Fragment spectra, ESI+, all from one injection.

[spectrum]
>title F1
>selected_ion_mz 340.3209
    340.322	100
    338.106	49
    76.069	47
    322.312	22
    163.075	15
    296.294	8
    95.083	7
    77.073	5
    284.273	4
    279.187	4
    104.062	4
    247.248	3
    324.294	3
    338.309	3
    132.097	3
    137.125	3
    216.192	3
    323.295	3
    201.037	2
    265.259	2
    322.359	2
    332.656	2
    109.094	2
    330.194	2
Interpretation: Tentative composition C21H42NO2+. RT = 310 s

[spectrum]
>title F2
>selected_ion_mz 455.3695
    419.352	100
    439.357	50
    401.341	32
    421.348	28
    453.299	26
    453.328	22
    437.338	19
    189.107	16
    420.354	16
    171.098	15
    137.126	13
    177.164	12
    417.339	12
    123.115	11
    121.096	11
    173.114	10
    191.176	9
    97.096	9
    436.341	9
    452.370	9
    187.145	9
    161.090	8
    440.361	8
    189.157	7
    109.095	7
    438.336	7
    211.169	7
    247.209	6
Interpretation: Tentative composition C27H51O5+. A better scan would help confirm this. RT = 317 s

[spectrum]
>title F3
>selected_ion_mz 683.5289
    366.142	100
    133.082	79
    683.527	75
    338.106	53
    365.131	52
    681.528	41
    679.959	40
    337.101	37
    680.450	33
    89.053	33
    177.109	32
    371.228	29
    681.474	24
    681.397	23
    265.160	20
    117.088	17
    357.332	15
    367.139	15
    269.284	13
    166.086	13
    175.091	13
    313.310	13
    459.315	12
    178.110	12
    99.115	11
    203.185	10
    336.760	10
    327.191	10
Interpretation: C36H75O11+; most likely C36H74O11 as [M+H]+. No structure assigned. RT = 338 s

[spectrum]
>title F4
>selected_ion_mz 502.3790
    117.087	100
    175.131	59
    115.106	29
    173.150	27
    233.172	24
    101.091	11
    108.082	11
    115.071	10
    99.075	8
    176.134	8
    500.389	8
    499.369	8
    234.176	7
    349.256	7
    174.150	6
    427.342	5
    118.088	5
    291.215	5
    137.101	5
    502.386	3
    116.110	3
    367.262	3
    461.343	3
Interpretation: Small ions: 174.150 C9H20NO2+, 108.082 C7H10N+. RT = 352 s

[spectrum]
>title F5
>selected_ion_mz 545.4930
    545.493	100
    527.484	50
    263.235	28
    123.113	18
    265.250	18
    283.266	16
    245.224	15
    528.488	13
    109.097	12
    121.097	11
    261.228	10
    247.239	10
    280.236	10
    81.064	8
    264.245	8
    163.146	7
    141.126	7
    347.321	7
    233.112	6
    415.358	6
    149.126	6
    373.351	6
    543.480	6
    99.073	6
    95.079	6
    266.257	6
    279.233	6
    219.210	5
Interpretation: Tentative composition C36H65O3+. Estimated probability 0.75. RT = 384 s.
Peak assignments: 141.126 C9H17O+; 163.146 C12H19+; 219.210 C16H27+; 245.224 C18H29+; 247.239 C18H31+; 263.235 C18H31O+; 265.250 C18H33O+; 279.233 C18H31O2+; 415.358 C28H47O2+; 527.484 C36H63O2+ loss of H2O; 545.493 precursor

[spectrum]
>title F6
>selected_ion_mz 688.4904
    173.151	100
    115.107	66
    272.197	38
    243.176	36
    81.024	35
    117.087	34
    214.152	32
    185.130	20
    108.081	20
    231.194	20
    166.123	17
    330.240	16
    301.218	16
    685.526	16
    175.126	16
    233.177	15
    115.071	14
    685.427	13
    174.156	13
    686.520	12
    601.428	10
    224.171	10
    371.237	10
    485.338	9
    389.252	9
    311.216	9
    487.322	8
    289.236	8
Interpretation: Small ions: 166.123 C10H16NO+, 108.081 C7H10N+. RT = 396 s

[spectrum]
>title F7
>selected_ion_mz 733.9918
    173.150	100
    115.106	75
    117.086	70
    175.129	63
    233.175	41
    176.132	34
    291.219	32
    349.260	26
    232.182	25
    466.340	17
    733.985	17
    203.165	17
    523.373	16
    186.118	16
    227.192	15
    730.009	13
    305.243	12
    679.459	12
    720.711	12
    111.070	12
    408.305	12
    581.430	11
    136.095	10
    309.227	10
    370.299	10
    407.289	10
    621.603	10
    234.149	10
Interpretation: Small ions: 136.095 C5H14NO3+. RT = 420 s

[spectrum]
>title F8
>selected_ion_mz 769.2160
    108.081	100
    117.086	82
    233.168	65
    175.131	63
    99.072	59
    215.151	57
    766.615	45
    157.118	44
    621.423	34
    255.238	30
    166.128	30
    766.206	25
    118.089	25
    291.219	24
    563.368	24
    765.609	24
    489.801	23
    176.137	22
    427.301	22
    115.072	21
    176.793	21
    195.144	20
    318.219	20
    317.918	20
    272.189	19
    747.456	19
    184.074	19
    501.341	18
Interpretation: Small ions: 108.081 C7H10N+. RT = 436 s

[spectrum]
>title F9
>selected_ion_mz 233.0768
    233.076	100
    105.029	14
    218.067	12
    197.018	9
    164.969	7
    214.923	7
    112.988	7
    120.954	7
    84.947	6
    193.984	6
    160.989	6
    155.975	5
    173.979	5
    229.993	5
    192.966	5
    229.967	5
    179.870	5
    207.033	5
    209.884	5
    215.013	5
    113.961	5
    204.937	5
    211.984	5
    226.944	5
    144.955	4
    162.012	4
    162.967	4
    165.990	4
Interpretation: No annotation. RT = 457 s

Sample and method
Sample origin: Homo sapiens
MS platform: maXis
Material: skin
Clinical group: healthy
Dataset: DrugMetabolism
Tags: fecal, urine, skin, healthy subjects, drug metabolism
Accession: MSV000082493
